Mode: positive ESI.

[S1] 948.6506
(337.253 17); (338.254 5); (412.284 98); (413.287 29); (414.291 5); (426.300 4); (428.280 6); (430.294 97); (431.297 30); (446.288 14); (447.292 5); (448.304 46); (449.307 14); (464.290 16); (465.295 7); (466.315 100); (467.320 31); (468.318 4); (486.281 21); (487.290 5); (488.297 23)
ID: Best ion formula, uncertain: C52H90N3O12+. Another ion of the same compound would help confirm this. RT = 279 s.
Peak formulas, by exact mass: m/z 337.253 C24H33O+ | m/z 428.280 C26H38NO4+

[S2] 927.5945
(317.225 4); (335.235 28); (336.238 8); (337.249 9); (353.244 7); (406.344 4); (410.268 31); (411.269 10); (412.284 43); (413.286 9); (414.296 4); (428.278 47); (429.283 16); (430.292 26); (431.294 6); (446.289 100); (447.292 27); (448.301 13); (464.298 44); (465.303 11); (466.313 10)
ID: Best ion formula, uncertain: C52H83N2O12+. Likely class: Steroids and steroid derivatives. RT = 328 s.
Peak formulas, by exact mass: m/z 410.268 C26H36NO3+ | m/z 412.284 C26H38NO3+ | m/z 428.278 C26H38NO4+ | m/z 446.289 C26H40NO5+

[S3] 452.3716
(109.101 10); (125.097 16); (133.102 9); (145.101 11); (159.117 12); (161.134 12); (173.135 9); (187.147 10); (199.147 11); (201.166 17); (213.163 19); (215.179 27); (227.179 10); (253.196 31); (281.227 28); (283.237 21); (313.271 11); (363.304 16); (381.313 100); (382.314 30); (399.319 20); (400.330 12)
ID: Likely formula C27H46O4 ([M+NH4]+, ion C27H50NO4+). Likely class: Steroids and steroid derivatives. RT = 352 s.
Ranked candidates for C27H46O4 [M+NH4]+: 5beta-Cholest-25-ene-3alpha,7alpha,12alpha,24-tetrol, C=C(C)C(O)CCC(C)C1CCC2C3C(O)CC4CC(O)CCC4(C)C3CC(O)C12C (0.07) | 5alpha-Cholest-25-ene-3alpha,7alpha,12alpha,26-tetrol, CC(=CO)CCCC(C)C1CCC2C3C(O)CC4CC(O)CCC4(C)C3CC(O)C12C (0.07) | not listed (0.86)
Peak formulas, by exact mass: m/z 109.101 C8H13+ | m/z 125.097 C8H13O+ | m/z 133.102 C10H13+ | m/z 145.101 C11H13+ | m/z 159.117 C12H15+ | m/z 161.134 C12H17+ | m/z 187.147 C14H19+ | m/z 199.147 C15H19+ | m/z 213.163 C16H21+ | m/z 215.179 C16H23+ | m/z 227.179 C17H23+ | m/z 313.271 C19H37O3+ | m/z 363.304 C27H39+ | m/z 381.313 C27H41O+

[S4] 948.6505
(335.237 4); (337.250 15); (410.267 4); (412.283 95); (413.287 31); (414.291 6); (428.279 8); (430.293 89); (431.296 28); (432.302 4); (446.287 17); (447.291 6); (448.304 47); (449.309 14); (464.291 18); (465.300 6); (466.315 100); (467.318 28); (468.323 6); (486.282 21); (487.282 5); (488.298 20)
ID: Best ion formula, uncertain: C52H90N3O12+. Another ion of the same compound would help confirm this. RT = 284 s.
Peak formulas, by exact mass: m/z 335.237 C24H31O+

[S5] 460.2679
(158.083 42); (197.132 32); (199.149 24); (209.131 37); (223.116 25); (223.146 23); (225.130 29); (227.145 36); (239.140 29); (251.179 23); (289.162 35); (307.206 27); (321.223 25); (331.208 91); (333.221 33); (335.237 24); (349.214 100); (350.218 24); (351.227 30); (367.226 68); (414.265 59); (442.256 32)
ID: Best ion formula, uncertain: C26H38NO6+. RT = 236 s.
Ranked candidates for C26H37NO6 [M+H]+: Glycodehydrocholic acid, CC(CCC(=O)NCC(=O)O)C1CCC2C3C(=O)CC4CC(=O)CCC4(C)C3CC(=O)C12C (0.28) | not listed (0.72)
Peak formulas, by exact mass: m/z 197.132 C15H17+ | m/z 199.149 C15H19+ | m/z 209.131 C16H17+ | m/z 223.116 C9H19O6+ | m/z 223.146 C17H19+ | m/z 227.145 C16H19O+ | m/z 251.179 C19H23+ | m/z 289.162 C14H25O6+ | m/z 307.206 C22H27O+ | m/z 321.223 C23H29O+ | m/z 333.221 C24H29O+ | m/z 335.237 C24H31O+ | m/z 349.214 C24H29O2+ | m/z 367.226 C24H31O3+ | m/z 414.265 C25H36NO4+ | m/z 442.256 C26H36NO5+

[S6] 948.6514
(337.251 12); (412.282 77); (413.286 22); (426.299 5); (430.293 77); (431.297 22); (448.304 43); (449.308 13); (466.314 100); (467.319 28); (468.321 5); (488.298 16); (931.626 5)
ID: Best ion formula, uncertain: C52H90N3O12+. Another ion of the same compound would help confirm this. RT = 277 s.
Peak formulas, by exact mass: m/z 931.626 C52H87N2O12+

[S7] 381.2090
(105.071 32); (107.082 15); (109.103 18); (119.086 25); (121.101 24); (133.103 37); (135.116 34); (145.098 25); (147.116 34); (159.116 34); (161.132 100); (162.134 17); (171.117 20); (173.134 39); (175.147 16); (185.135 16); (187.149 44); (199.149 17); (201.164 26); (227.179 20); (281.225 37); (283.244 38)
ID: Best ion formula, uncertain: C21H33O4S+. A better scan would help confirm this. RT = 221 s.
Peak formulas, by exact mass: m/z 105.071 C8H9+ | m/z 119.086 C9H11+ | m/z 121.101 C9H13+ | m/z 133.103 C10H13+ | m/z 135.116 C10H15+ | m/z 147.116 C11H15+ | m/z 159.116 C12H15+ | m/z 161.132 C12H17+ | m/z 171.117 C13H15+ | m/z 173.134 C13H17+ | m/z 175.147 C13H19+ | m/z 185.135 C11H21S+ | m/z 187.149 C14H19+ | m/z 199.149 C15H19+ | m/z 201.164 C15H21+ | m/z 227.179 C17H23+ | m/z 281.225 C21H29+ | m/z 283.244 C21H31+

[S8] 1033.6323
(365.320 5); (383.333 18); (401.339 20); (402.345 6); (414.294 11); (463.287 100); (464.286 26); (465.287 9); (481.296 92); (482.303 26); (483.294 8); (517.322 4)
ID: Best ion formula, uncertain: C54H97O14S2+. Likely class: Steroids and steroid derivatives. RT = 306 s.
Peak formulas, by exact mass: m/z 401.339 C27H45O2+

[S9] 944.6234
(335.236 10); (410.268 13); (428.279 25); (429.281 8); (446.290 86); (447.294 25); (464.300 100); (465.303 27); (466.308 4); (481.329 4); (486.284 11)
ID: Likely formula C26H41NO6 ([2M+NH4]+, ion C52H86N3O12+). Likely class: Steroids and steroid derivatives. Another ion of the same compound would help confirm this. RT = 257 s.
Peak formulas, by exact mass: m/z 335.236 C24H31O+

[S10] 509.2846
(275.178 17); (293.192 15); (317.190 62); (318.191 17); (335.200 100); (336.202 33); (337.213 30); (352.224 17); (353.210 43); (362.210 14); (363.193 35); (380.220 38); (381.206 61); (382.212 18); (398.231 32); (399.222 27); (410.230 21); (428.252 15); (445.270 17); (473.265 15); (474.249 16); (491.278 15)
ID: Losses from the precursor: H2O + NH3 to 474.249, 2 H2O to 473.265, CH2O2 + H2O to 445.270. RT = 217 s

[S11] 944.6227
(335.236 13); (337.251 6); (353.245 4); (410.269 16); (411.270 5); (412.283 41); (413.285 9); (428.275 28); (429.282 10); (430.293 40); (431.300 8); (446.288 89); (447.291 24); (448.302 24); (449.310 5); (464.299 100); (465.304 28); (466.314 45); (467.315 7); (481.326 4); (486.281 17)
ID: Best ion formula, uncertain: C52H86N3O12+. Another ion of the same compound would help confirm this. RT = 328 s.
Peak formulas, by exact mass: m/z 335.236 C24H31O+ | m/z 410.269 C26H36NO3+ | m/z 431.300 C23H43O7+ | m/z 449.310 C23H45O8+

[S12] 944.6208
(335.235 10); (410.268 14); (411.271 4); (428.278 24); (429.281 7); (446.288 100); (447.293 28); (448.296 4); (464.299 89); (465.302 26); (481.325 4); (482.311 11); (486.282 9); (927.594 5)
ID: Likely formula C26H41NO6 ([2M+NH4]+, ion C52H86N3O12+). Likely class: Steroids and steroid derivatives. Another ion of the same compound would help confirm this. RT = 259 s.
Peak formulas, by exact mass: m/z 927.594 C52H83N2O12+

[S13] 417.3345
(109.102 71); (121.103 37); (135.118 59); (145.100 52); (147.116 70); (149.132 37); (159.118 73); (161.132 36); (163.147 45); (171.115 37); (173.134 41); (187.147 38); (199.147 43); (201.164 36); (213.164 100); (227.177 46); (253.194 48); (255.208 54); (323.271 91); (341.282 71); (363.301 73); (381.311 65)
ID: Likely 5beta-cholestane-3alpha,7alpha,12alpha,24,26-pentol, CC(CO)C(O)CCC(C)C1CCC2C3C(O)CC4CC(O)CCC4(C)C3CC(O)C12C or a close isomer (C27H48O5, [M+H-2H2O]+). Likely class: Steroids and steroid derivatives. RT = 343 s.
Peak formulas, by exact mass: m/z 109.102 C8H13+ | m/z 135.118 C10H15+ | m/z 145.100 C11H13+ | m/z 147.116 C11H15+ | m/z 149.132 C11H17+ | m/z 161.132 C12H17+ | m/z 163.147 C12H19+ | m/z 171.115 C13H15+ | m/z 187.147 C14H19+ | m/z 199.147 C15H19+ | m/z 201.164 C15H21+ | m/z 213.164 C16H21+ | m/z 227.177 C17H23+ | m/z 323.271 C24H35+ | m/z 341.282 C24H37O+ | m/z 363.301 C27H39+ | m/z 381.311 C27H41O+

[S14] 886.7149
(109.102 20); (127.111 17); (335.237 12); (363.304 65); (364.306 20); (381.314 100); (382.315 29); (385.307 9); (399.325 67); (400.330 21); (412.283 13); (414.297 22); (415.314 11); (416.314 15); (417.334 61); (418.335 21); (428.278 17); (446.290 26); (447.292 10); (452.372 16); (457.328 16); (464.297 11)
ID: Best ion formula, uncertain: C54H96NO8+. Another ion of the same compound would help confirm this. RT = 343 s.
Peak formulas, by exact mass: m/z 109.102 C8H13+ | m/z 127.111 C8H15O+ | m/z 335.237 C24H31O+ | m/z 363.304 C27H39+ | m/z 381.314 C27H41O+ | m/z 385.307 C26H41O2+ | m/z 399.325 C27H43O2+ | m/z 412.283 C26H38NO3+ | m/z 414.297 C26H40NO3+ | m/z 416.314 C26H42NO3+ | m/z 417.334 C27H45O3+ | m/z 428.278 C26H38NO4+ | m/z 446.290 C26H40NO5+ | m/z 452.372 C27H50NO4+ | m/z 457.328 C29H45O4+

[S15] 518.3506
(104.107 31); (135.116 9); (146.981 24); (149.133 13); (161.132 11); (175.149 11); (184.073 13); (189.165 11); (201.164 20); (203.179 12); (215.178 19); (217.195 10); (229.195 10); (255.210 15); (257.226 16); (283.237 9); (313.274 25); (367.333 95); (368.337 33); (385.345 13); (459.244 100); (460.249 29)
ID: Best ion formula, uncertain: C27H52NO6S+. Another ion of the same compound would help confirm this. RT = 353 s.
Peak formulas, by exact mass: m/z 135.116 C10H15+ | m/z 149.133 C11H17+ | m/z 161.132 C12H17+ | m/z 175.149 C13H19+ | m/z 201.164 C15H21+ | m/z 203.179 C15H23+ | m/z 215.178 C16H23+ | m/z 217.195 C16H25+ | m/z 229.195 C17H25+ | m/z 255.210 C19H27+ | m/z 257.226 C19H29+ | m/z 313.274 C19H37O3+

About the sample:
Source given for the study: animalia
Acquired on: maXis
Preparation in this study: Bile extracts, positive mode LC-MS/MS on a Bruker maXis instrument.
Method: positive mode LC-MS/MS, maXis
Material: bile
Data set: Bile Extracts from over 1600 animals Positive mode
